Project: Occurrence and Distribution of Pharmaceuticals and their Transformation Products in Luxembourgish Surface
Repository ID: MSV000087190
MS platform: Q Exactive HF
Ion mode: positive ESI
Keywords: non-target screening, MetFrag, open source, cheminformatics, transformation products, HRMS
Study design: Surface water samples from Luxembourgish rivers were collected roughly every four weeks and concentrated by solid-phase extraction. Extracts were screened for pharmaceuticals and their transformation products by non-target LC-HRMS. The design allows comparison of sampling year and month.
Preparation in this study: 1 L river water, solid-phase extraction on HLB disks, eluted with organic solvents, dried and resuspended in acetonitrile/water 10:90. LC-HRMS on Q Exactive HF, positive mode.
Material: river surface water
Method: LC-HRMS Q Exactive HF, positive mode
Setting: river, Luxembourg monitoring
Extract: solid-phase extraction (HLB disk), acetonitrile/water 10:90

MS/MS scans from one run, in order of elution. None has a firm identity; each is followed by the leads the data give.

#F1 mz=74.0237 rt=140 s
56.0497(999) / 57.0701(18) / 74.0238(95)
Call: Ion formula C2H4NO2+; adduct and structure open. May be an in-source fragment. Some main peaks are unassigned, so the spectrum may be mixed.

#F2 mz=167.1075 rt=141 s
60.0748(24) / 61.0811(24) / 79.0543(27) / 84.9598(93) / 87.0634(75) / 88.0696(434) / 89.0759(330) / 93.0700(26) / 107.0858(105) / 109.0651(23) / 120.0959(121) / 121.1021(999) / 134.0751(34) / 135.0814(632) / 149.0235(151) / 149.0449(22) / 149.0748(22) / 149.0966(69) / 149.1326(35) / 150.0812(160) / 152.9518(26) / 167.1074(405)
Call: Ion C10H15O2+, likely [M+H]+ of C10H14O2; structure open.
Peak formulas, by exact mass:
  m/z 167.1074 C10H15O2+ (precursor)
  m/z 149.0966 C10H13O+
  m/z 135.0814 C9H11O+
  m/z 121.1021 C9H13+
  m/z 107.0858 C8H11+

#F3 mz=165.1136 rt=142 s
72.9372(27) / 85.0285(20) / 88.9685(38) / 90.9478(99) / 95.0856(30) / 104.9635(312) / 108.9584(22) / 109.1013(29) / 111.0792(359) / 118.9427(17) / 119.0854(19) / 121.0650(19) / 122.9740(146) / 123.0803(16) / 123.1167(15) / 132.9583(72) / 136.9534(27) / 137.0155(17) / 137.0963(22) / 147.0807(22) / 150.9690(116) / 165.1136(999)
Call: Best ion formula, uncertain: C8H13N4+. This ion alone may not settle the call.

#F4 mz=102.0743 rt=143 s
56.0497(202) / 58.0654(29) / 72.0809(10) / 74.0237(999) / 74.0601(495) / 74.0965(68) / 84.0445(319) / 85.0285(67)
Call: Best ion formula, uncertain: C4H9N2O+. The selected precursor is its M+1 isotope peak.

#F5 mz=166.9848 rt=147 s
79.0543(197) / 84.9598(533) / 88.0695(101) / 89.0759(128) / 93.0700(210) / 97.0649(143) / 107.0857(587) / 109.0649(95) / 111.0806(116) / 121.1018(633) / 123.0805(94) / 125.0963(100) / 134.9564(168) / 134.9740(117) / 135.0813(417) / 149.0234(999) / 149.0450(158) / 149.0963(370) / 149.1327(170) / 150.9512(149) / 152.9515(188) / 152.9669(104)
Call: No formula scored well. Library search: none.

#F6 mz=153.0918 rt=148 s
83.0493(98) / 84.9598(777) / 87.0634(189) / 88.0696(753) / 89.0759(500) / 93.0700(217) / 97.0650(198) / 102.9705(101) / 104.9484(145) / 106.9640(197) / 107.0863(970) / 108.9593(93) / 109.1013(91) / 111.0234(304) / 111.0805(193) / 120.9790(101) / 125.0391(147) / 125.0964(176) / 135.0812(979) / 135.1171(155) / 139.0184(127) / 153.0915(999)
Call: Mass differences fit H2O to 135.0812, CH2O2 to 107.0863, C2H4O2 to 93.0700, CH2O2 + H2O to 89.0759. Low-mass fragments fit 135.0812 C9H11O+, 125.0964 C8H13O+, 111.0805 C7H11O+, 109.1013 C8H13+, 107.0863 C8H11+, 97.0650 C6H9O+, 93.0700 C7H9+, 83.0493 C5H7O+. No formula scored well. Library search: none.

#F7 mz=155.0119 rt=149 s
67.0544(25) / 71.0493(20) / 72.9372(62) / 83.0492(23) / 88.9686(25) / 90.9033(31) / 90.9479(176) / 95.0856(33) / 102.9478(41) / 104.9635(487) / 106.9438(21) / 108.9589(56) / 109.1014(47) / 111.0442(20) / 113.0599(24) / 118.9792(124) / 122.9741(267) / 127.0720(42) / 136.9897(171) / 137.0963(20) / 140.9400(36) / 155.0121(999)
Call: Reads as iron adduct ion (FeCH11N2O3+).

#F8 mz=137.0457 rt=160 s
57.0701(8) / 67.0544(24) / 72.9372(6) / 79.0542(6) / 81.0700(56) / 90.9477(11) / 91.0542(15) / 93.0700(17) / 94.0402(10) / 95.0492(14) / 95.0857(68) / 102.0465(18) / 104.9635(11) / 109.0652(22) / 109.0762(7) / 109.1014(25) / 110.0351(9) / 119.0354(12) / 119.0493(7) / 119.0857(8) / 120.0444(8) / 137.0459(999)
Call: Ion C5H5N4O+, likely [M+H]+ of C5H4N4O; structure open.

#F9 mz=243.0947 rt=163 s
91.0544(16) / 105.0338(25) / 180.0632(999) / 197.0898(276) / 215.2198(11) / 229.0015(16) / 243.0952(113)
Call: [M+H]+ of C8H13F3N2O3; best candidate, uncertain: N(6)-trifluoroacetyl-lysine, NC(CCCCNC(=O)C(F)(F)F)C(=O)O.
Structure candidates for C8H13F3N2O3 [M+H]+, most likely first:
  N(6)-trifluoroacetyl-lysine, NC(CCCCNC(=O)C(F)(F)F)C(=O)O (64%)
  not listed (36%)
Peak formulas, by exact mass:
  m/z 243.0952 C8H14F3N2O3+ (precursor)
  m/z 197.0898 C7H12F3N2O+
  m/z 180.0632 C7H9F3NO+

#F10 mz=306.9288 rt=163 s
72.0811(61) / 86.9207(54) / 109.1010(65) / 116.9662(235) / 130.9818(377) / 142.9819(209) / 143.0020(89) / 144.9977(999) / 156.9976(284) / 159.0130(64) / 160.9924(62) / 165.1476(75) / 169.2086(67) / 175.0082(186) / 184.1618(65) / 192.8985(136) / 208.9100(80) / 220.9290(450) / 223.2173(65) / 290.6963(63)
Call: Mass differences fit C3H2O3 to 220.9290. Low-mass fragments fit 72.0811 C4H10N+. No formula scored well. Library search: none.

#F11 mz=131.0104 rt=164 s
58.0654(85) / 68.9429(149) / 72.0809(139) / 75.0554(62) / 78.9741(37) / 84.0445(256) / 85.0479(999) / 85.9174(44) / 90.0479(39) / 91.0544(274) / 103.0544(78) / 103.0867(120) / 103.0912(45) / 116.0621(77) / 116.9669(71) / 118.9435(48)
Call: No formula scored well. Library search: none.

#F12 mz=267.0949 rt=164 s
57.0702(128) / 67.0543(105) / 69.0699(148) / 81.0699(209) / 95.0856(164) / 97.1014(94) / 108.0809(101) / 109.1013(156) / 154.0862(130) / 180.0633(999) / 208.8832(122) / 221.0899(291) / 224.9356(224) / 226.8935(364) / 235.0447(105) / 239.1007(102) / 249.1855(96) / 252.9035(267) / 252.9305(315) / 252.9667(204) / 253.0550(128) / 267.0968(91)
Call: Mass differences fit CO to 239.1007, CH2O2 to 221.0899. Low-mass fragments fit 108.0809 C7H10N+, 81.0699 C6H9+, 69.0699 C5H9+, 67.0543 C5H7+, 57.0702 C4H9+. No formula scored well. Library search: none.

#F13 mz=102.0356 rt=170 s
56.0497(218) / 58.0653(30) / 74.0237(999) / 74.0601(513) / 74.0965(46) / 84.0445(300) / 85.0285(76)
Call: Low-mass fragments fit 56.0497 C3H6N+. No formula scored well. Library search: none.

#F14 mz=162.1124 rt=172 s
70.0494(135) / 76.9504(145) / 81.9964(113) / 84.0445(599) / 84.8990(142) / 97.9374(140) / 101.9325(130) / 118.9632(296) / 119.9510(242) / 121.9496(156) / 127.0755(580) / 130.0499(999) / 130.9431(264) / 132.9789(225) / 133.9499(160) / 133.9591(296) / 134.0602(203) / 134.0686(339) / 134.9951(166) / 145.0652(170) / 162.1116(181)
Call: Mass differences fit H2O + NH3 to 127.0755. No formula scored well. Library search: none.

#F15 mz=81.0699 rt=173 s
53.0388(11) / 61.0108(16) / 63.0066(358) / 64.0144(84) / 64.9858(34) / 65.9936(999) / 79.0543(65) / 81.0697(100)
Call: Ion formula C6H9+; adduct and structure open. May be an in-source fragment.

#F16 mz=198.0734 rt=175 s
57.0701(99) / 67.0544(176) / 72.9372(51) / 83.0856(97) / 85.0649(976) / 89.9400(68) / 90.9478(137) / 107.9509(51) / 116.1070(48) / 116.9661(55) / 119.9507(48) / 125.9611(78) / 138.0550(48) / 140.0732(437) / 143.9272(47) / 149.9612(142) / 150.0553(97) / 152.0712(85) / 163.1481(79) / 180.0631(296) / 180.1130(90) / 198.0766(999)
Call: Best ion formula, uncertain: C9H12NO4+.
Peak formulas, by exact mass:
  m/z 198.0766 C9H12NO4+ (precursor)
  m/z 152.0712 C8H10NO2+
  m/z 150.0553 C8H8NO2+
  m/z 138.0550 C7H8NO2+
  m/z 85.0649 C5H9O+
  m/z 83.0856 C6H11+
  m/z 67.0544 C5H7+
  m/z 57.0701 C4H9+

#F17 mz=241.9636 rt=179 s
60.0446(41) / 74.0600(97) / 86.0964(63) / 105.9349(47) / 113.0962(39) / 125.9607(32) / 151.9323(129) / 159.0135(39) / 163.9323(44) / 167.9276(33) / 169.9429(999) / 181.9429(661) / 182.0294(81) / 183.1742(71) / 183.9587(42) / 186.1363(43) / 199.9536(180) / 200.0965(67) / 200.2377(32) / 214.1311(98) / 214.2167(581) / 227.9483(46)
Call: Mass differences fit C2H2O to 199.9536, C2H4O2 to 181.9429. No formula scored well. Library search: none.

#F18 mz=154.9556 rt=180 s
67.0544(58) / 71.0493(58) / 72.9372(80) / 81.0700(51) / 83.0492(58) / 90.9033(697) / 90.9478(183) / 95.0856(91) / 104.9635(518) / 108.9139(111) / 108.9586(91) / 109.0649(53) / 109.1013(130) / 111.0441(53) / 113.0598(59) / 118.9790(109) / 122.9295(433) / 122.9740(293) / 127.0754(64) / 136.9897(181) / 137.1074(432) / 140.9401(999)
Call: Reads as iron adduct ion (FeC2H8O2Cl+).

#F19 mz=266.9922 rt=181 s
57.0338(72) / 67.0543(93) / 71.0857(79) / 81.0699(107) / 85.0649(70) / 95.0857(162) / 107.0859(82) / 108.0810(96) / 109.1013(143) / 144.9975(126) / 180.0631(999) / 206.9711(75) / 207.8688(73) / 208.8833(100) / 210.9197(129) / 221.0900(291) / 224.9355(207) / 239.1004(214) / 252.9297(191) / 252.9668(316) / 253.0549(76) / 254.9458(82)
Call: Low-mass fragments fit 57.0338 C3H5O+. No formula scored well. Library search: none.

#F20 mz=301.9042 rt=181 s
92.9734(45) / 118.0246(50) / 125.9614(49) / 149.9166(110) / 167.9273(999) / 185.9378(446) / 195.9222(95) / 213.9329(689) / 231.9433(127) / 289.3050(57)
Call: Likely inorganic or metal-containing ion.

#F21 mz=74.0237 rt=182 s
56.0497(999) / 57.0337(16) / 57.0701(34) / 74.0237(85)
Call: Ion formula C2H4NO2+; adduct and structure open. May be an in-source fragment.

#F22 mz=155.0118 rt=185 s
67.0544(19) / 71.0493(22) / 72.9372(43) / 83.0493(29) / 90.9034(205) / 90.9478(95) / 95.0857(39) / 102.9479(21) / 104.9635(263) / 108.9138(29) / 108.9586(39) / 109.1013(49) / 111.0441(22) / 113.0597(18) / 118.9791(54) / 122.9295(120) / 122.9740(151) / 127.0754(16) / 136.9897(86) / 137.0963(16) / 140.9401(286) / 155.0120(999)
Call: Reads as iron adduct ion (FeCH11N2O3+).
